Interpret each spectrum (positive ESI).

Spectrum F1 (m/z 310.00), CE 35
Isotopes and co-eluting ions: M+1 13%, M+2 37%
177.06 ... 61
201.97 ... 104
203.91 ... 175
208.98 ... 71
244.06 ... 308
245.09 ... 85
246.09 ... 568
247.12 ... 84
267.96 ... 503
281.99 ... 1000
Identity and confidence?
Likely inorganic or metal-containing ion. This scan alone may not settle the call. (p = 0.78). Retention time: 1.9 min.

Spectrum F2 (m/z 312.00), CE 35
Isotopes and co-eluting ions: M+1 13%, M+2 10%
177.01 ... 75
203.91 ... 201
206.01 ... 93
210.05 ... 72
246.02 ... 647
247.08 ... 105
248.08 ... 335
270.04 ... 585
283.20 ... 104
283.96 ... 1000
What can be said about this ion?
Likely inorganic or metal-containing ion. This scan alone may not settle the call. (p = 0.78). Retention time: 1.9 min.

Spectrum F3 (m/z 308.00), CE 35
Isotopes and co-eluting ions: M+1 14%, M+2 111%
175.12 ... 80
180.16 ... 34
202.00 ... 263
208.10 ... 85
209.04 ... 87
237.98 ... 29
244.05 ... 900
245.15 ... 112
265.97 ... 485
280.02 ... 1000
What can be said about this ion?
Likely inorganic or metal-containing ion. This scan alone may not settle the call. (p = 0.78). Retention time: 1.9 min.

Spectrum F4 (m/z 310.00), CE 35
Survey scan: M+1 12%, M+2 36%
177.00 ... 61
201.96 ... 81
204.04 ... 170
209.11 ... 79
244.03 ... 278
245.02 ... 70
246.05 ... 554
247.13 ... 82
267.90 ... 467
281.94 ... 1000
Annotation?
Likely inorganic or metal-containing ion. This scan alone may not settle the call. (p = 0.78). Retention time: 1.9 min.

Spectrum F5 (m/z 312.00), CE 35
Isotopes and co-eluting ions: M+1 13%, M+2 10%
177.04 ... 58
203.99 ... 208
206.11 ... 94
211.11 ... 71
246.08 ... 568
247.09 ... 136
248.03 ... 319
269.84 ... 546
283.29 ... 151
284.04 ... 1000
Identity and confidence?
Likely inorganic or metal-containing ion. This scan alone may not settle the call. (p = 0.78). Retention time: 1.9 min.

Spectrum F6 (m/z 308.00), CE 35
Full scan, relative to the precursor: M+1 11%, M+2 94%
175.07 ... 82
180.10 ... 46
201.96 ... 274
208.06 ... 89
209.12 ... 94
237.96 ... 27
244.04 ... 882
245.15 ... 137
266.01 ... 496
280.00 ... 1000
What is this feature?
Likely inorganic or metal-containing ion. This scan alone may not settle the call. (p = 0.78). Retention time: 1.9 min.

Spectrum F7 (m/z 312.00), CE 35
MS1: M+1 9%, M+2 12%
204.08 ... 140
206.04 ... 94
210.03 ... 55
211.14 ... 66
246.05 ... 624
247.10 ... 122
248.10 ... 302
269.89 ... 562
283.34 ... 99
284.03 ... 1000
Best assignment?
Likely inorganic or metal-containing ion. This scan alone may not settle the call. (p = 0.78). Retention time: 1.9 min.

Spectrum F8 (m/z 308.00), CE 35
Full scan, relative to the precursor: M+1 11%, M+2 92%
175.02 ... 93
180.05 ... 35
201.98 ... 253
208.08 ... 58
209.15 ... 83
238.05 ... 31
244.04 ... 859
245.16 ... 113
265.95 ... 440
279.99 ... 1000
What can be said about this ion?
Likely inorganic or metal-containing ion. This scan alone may not settle the call. (p = 0.78). Retention time: 1.9 min.

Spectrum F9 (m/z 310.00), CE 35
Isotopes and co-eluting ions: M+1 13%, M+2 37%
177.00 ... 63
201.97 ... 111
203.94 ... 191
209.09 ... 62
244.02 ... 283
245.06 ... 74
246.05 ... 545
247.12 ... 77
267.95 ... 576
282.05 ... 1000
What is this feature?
Likely inorganic or metal-containing ion. This scan alone may not settle the call. (p = 0.78). Retention time: 1.9 min.

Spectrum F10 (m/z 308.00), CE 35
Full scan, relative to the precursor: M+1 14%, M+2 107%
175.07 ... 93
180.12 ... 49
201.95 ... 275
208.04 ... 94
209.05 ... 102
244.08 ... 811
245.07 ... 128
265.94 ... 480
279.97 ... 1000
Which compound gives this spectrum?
Likely inorganic or metal-containing ion. This scan alone may not settle the call. (p = 0.78). Retention time: 1.9 min.

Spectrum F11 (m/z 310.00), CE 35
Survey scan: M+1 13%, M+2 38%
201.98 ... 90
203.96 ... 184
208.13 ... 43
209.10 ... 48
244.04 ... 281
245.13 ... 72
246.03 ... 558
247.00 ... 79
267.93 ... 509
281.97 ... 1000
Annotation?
Likely inorganic or metal-containing ion. This scan alone may not settle the call. (p = 0.78). Retention time: 1.9 min.

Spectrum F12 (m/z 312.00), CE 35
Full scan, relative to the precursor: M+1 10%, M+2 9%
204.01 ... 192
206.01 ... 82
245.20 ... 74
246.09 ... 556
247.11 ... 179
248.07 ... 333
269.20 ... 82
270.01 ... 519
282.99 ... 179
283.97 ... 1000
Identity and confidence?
Likely inorganic or metal-containing ion. This scan alone may not settle the call. (p = 0.78). Retention time: 2.0 min.

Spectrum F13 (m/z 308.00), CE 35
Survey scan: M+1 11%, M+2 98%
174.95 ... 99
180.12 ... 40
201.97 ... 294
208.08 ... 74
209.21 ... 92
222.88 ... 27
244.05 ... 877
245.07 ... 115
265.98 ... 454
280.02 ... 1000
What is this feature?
Likely inorganic or metal-containing ion. This scan alone may not settle the call. (p = 0.78). Retention time: 2.0 min.

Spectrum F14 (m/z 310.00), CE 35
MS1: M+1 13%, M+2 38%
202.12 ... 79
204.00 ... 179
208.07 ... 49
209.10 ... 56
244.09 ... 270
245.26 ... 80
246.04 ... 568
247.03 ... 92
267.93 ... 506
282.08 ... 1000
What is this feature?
Likely inorganic or metal-containing ion. This scan alone may not settle the call. (p = 0.78). Retention time: 2.0 min.

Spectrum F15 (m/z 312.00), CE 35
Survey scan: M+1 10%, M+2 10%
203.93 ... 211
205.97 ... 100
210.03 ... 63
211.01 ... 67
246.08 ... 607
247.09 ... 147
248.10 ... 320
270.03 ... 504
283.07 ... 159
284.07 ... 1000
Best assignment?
Likely inorganic or metal-containing ion. This scan alone may not settle the call. (p = 0.78). Retention time: 2.0 min.

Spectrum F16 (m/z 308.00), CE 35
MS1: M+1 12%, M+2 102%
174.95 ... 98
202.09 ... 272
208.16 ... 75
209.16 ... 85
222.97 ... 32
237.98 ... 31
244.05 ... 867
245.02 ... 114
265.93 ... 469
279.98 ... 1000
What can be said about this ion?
Likely inorganic or metal-containing ion. This scan alone may not settle the call. (p = 0.78). Retention time: 2.0 min.

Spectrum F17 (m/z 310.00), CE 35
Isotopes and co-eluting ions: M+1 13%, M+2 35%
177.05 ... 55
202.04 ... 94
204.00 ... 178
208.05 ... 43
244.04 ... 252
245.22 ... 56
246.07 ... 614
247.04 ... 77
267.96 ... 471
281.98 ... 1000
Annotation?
Likely inorganic or metal-containing ion. This scan alone may not settle the call. (p = 0.78). Retention time: 2.0 min.

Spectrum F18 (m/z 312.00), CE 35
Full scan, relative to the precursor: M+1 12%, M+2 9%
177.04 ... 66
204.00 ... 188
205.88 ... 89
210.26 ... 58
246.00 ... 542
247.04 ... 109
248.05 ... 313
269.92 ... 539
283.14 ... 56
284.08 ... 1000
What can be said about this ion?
Likely inorganic or metal-containing ion. This scan alone may not settle the call. (p = 0.78). Retention time: 2.0 min.

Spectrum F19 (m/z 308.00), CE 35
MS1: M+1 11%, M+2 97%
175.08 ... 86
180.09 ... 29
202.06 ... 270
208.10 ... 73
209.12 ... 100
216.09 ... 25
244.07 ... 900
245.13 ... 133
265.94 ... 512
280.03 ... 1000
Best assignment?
Likely inorganic or metal-containing ion. This scan alone may not settle the call. (p = 0.78). Retention time: 2.0 min.

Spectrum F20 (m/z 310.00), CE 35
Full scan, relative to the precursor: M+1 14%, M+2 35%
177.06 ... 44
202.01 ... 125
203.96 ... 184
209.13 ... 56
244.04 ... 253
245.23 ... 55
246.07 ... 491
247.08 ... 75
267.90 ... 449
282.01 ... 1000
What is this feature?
Likely inorganic or metal-containing ion. This scan alone may not settle the call. (p = 0.78). Retention time: 2.0 min.

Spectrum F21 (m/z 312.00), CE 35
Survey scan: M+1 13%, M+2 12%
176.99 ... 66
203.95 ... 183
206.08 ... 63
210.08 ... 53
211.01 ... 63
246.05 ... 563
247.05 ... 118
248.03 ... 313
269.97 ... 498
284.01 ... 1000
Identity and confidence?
Likely inorganic or metal-containing ion. This scan alone may not settle the call. (p = 0.78). Retention time: 2.0 min.

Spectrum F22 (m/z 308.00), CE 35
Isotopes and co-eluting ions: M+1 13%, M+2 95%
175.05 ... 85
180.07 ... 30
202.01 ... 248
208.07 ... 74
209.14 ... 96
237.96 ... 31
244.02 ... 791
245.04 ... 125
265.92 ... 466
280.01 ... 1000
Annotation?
Likely inorganic or metal-containing ion. This scan alone may not settle the call. (p = 0.78). Retention time: 2.0 min.

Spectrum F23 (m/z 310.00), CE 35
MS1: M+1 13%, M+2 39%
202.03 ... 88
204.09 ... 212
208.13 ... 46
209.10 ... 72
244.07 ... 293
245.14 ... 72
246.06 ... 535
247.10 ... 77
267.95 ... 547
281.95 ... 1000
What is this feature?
Likely inorganic or metal-containing ion. (p = 0.80). Retention time: 2.0 min.

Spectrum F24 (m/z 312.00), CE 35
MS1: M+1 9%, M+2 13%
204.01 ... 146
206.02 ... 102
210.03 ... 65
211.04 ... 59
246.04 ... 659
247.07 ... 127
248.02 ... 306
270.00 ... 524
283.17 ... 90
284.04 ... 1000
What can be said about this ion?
Likely inorganic or metal-containing ion. This scan alone may not settle the call. (p = 0.78). Retention time: 2.1 min.

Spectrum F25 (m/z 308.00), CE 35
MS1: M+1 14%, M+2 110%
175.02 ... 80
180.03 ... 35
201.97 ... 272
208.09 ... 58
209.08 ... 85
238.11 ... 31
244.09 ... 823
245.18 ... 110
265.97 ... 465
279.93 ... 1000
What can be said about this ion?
Likely inorganic or metal-containing ion. This scan alone may not settle the call. (p = 0.78). Retention time: 2.1 min.

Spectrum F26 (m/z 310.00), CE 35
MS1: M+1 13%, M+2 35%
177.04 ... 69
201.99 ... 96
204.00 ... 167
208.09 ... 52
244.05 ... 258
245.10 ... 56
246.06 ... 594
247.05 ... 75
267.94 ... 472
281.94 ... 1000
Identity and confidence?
Likely inorganic or metal-containing ion. This scan alone may not settle the call. (p = 0.78). Retention time: 2.1 min.

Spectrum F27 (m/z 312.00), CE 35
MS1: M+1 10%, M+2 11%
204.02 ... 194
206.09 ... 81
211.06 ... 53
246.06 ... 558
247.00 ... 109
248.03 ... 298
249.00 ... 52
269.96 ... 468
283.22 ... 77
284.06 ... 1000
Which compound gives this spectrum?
Likely inorganic or metal-containing ion. This scan alone may not settle the call. (p = 0.78). Retention time: 2.1 min.

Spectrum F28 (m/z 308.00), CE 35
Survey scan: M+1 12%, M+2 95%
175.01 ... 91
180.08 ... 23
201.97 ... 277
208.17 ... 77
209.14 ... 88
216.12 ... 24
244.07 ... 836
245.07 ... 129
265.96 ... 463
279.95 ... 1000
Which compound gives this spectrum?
Likely inorganic or metal-containing ion. This scan alone may not settle the call. (p = 0.78). Retention time: 2.1 min.

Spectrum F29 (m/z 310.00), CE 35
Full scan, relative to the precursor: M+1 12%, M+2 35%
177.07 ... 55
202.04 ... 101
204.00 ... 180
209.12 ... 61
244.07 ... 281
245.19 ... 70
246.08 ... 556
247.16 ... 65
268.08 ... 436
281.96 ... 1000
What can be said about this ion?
Likely inorganic or metal-containing ion. This scan alone may not settle the call. (p = 0.78). Retention time: 2.1 min.

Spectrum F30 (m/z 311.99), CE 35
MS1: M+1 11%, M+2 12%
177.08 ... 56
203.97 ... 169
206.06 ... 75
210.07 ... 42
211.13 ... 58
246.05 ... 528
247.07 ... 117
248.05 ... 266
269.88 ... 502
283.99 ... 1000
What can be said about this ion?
Likely inorganic or metal-containing ion. This scan alone may not settle the call. (p = 0.78). Retention time: 2.1 min.

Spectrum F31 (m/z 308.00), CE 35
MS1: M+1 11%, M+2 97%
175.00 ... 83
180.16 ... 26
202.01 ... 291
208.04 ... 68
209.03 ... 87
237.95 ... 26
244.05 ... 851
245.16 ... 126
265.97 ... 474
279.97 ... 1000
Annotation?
Likely inorganic or metal-containing ion. This scan alone may not settle the call. (p = 0.78). Retention time: 2.1 min.

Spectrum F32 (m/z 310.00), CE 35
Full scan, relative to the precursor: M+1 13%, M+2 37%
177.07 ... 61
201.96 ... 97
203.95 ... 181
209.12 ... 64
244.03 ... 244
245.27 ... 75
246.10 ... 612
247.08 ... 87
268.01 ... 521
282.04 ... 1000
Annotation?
Likely inorganic or metal-containing ion. This scan alone may not settle the call. (p = 0.78). Retention time: 2.1 min.

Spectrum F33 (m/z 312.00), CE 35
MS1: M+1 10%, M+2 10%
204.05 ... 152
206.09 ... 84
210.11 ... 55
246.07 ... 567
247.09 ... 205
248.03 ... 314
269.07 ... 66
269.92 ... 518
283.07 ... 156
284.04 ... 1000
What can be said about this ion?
Likely inorganic or metal-containing ion. This scan alone may not settle the call. (p = 0.78). Retention time: 2.1 min.

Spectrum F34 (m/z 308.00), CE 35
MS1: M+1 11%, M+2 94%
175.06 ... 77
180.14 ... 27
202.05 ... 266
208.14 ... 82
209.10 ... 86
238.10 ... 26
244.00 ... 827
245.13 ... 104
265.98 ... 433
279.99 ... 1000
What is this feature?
Likely inorganic or metal-containing ion. This scan alone may not settle the call. (p = 0.78). Retention time: 2.1 min.

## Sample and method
Instrument: LTQ-FT (Thermo Fisher Scientific)
Sample: blank injection
Data set: Comaparaive metabolite analysis of three Allium species
Repository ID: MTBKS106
